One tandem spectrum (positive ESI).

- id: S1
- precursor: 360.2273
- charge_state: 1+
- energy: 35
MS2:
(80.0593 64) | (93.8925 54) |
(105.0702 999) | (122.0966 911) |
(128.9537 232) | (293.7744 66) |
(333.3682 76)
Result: Low-mass fragments fit 122.0966 C8H12N+, 105.0702 C8H9+. Formula candidates: C20H30N3O3+, score 0.10. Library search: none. RT 6.7 min.

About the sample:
Mass spectrometer: Q Exactive
Preparation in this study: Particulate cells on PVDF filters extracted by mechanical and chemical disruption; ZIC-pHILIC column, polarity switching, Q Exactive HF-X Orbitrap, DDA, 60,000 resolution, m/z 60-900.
Run type: standard
Material: standard mix of compounds in water
Method: HILIC positive mode DDA
Run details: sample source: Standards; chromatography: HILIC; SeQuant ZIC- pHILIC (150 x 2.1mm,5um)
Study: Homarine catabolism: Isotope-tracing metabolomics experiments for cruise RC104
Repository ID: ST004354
